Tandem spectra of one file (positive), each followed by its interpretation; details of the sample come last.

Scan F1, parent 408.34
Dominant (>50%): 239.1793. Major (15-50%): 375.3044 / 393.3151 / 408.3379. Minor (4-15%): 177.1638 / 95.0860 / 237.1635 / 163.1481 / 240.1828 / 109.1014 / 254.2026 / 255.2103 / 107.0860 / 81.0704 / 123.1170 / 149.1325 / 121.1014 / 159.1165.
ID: Fragments with one fitting formula: 163.1481 C12H19+, 149.1325 C11H17+, 123.1170 C9H15+, 109.1014 C8H13+, 107.0860 C8H11+, 95.0860 C7H11+, 81.0704 C6H9+. tR 387 s.

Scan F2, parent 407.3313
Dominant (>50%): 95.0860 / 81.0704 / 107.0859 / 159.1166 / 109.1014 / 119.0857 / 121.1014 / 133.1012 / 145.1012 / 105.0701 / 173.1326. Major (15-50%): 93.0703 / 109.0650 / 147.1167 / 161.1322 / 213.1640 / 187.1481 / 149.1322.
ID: Fragments with one fitting formula: 173.1326 C13H17+, 161.1322 C12H17+, 159.1166 C12H15+, 147.1167 C11H15+, 145.1012 C11H13+, 119.0857 C9H11+, 109.1014 C8H13+, 109.0650 C7H9O+, 107.0859 C8H11+, 105.0701 C8H9+, 95.0860 C7H11+, 93.0703 C7H9+, 81.0704 C6H9+. tR 389 s.

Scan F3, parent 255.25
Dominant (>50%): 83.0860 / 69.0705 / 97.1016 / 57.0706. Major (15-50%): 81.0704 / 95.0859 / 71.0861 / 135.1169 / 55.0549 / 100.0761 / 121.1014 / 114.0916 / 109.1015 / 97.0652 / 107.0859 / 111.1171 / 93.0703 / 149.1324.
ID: Unknown. tR 391 s.

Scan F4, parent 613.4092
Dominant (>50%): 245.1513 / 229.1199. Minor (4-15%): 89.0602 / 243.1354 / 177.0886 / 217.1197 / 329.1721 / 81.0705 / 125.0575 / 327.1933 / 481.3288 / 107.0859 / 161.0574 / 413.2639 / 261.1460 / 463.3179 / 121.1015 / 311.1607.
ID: Fragments with one fitting formula: 107.0859 C8H11+, 89.0602 C4H9O2+, 81.0705 C6H9+. tR 392 s.

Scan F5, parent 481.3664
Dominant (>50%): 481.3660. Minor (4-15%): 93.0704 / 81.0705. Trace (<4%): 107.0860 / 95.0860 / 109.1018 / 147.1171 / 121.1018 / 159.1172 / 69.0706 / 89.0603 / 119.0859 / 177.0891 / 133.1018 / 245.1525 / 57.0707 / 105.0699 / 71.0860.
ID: Fragments with one fitting formula: 159.1172 C12H15+, 147.1171 C11H15+, 119.0859 C9H11+, 109.1018 C8H13+, 107.0860 C8H11+, 105.0699 C8H9+, 95.0860 C7H11+, 93.0704 C7H9+, 89.0603 C4H9O2+, 81.0705 C6H9+, 71.0860 C5H11+. Possible markers: 89.0603 (polyethylene glycol unit). tR 393 s.

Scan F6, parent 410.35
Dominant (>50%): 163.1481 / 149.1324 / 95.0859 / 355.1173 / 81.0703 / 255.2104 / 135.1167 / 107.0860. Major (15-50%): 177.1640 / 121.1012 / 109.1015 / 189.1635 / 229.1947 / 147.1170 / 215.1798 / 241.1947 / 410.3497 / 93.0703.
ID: Best ion formula, uncertain: C29H45O+. The selected precursor is its M+1 isotope peak. Confidence 0.87. tR 395 s.

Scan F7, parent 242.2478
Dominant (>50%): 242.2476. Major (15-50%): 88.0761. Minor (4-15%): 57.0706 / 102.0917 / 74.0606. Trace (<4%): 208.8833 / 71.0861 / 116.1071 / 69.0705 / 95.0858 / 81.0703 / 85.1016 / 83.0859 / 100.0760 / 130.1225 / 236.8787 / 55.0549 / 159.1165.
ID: Fragments with one fitting formula: 130.1225 C7H16NO+, 116.1071 C6H14NO+, 102.0917 C5H12NO+, 100.0760 C5H10NO+, 88.0761 C4H10NO+, 85.1016 C6H13+, 83.0859 C6H11+, 74.0606 C3H8NO+, 71.0861 C5H11+, 69.0705 C5H9+. tR 396 s.

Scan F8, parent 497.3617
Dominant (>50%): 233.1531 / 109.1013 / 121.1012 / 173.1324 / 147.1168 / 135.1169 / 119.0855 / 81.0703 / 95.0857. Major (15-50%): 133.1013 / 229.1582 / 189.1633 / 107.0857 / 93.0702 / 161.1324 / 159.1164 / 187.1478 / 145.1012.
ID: Fragments with one fitting formula: 173.1324 C13H17+, 161.1324 C12H17+, 147.1168 C11H15+, 145.1012 C11H13+, 119.0855 C9H11+, 109.1013 C8H13+, 107.0857 C8H11+, 95.0857 C7H11+, 93.0702 C7H9+, 81.0703 C6H9+. tR 401 s.

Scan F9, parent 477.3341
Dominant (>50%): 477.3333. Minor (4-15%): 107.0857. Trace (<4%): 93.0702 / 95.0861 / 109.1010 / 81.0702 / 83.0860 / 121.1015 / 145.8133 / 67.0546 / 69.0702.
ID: Fragments with one fitting formula: 109.1010 C8H13+, 107.0857 C8H11+, 95.0861 C7H11+, 93.0702 C7H9+, 83.0860 C6H11+, 81.0702 C6H9+, 69.0702 C5H9+, 67.0546 C5H7+. tR 402 s.

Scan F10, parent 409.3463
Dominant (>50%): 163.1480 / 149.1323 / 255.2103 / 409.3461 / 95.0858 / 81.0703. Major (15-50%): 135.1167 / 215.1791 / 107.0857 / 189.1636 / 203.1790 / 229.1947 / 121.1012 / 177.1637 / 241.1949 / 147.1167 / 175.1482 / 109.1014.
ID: Fragments with one fitting formula: 163.1480 C12H19+, 149.1323 C11H17+, 147.1167 C11H15+, 109.1014 C8H13+, 107.0857 C8H11+, 95.0858 C7H11+, 81.0703 C6H9+. tR 402 s.

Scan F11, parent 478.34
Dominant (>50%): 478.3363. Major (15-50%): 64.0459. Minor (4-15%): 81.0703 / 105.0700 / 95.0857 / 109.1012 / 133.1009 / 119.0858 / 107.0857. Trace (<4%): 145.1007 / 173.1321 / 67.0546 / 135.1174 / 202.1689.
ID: Fragments with one fitting formula: 119.0858 C9H11+, 109.1012 C8H13+, 107.0857 C8H11+, 105.0700 C8H9+, 95.0857 C7H11+, 81.0703 C6H9+, 67.0546 C5H7+. tR 403 s.

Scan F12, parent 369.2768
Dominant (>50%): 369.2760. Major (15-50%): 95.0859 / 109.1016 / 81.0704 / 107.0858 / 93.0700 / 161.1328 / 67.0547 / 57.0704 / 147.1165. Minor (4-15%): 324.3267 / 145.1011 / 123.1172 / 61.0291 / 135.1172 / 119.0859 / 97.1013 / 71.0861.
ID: Fragments with one fitting formula: 161.1328 C12H17+, 145.1011 C11H13+, 123.1172 C9H15+, 119.0859 C9H11+, 109.1016 C8H13+, 107.0858 C8H11+, 97.1013 C7H13+, 95.0859 C7H11+, 93.0700 C7H9+, 81.0704 C6H9+, 71.0861 C5H11+, 67.0547 C5H7+, 57.0704 C4H9+. tR 403 s.

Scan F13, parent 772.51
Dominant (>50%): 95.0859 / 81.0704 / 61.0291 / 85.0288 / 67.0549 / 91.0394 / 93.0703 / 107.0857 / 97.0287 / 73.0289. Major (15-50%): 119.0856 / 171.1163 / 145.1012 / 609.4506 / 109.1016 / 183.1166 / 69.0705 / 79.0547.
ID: Fragments with one fitting formula: 145.1012 C11H13+, 119.0856 C9H11+, 109.1016 C8H13+, 107.0857 C8H11+, 97.0287 C5H5O2+, 95.0859 C7H11+, 93.0703 C7H9+, 91.0394 C3H7O3+, 85.0288 C4H5O2+, 81.0704 C6H9+, 79.0547 C6H7+, 73.0289 C3H5O2+, 69.0705 C5H9+. tR 406 s.

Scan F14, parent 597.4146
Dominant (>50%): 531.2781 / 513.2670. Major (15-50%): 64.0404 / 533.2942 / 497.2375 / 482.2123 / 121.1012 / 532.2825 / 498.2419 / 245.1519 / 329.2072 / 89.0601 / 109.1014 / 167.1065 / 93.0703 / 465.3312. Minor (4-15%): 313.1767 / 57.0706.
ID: Fragments with one fitting formula: 109.1014 C8H13+, 93.0703 C7H9+, 89.0601 C4H9O2+. Possible markers: 89.0601 (polyethylene glycol unit). tR 408 s.

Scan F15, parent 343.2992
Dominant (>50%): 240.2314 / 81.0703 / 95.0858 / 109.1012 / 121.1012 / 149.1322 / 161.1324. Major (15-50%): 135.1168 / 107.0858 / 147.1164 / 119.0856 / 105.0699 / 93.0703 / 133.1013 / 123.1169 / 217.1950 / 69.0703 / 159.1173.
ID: Fragments with one fitting formula: 161.1324 C12H17+, 159.1173 C12H15+, 149.1322 C11H17+, 123.1169 C9H15+, 119.0856 C9H11+, 109.1012 C8H13+, 107.0858 C8H11+, 105.0699 C8H9+, 95.0858 C7H11+, 93.0703 C7H9+, 81.0703 C6H9+, 69.0703 C5H9+. tR 412 s.

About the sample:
Sample origin: Euphorbiaceae
Instrument: Q-Exactive Plus
Preparation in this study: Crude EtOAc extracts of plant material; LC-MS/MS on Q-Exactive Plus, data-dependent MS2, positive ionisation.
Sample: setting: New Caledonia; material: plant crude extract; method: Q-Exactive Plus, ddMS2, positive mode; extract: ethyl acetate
Data set: New Caledonian Euphorbiaceae part2
